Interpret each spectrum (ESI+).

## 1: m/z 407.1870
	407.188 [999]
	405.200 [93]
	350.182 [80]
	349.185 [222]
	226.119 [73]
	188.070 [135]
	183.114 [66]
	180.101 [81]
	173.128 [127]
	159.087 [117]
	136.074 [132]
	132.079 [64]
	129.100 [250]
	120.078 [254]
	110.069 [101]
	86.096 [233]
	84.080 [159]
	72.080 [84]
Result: Small ions: 86.096 C5H12N+, 84.080 C5H10N+, 72.080 C4H10N+. Often a marker: 86.096 (leucine or isoleucine immonium), 84.080 (lysine or pipecolate immonium); isomers are possible. It comes off at 167 s.

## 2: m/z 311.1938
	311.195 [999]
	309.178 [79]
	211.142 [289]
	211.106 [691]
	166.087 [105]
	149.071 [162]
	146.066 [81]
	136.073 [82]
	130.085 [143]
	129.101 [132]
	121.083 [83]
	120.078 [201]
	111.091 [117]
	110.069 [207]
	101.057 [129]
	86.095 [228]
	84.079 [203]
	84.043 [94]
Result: Small ions: 86.095 C5H12N+, 84.079 C5H10N+. Often a marker: 86.095 (leucine or isoleucine immonium), 84.079 (lysine or pipecolate immonium); isomers are possible. Candidate ion formulas, none certain: C16H27N2O4+ (86% of fragment height). It comes off at 147 s.

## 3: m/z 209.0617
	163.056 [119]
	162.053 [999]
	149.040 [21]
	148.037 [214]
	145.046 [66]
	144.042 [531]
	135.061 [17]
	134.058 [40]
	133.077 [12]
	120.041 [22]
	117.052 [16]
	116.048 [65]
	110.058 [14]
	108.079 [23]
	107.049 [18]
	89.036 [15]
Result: C10H10NO4+; most likely C10H9NO4 as [M+H]+. No structure assigned. What was isolated is the M+1 isotope of that ion. It comes off at 41 s.

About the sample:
Organism or sample type: Homo sapiens
MS platform: maXis
Study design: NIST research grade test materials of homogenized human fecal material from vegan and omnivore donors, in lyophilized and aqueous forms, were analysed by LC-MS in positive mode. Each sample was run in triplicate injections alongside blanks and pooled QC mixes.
This injection: method: positive polarity, maXis Q-TOF; material: homogenized human fecal material
Title: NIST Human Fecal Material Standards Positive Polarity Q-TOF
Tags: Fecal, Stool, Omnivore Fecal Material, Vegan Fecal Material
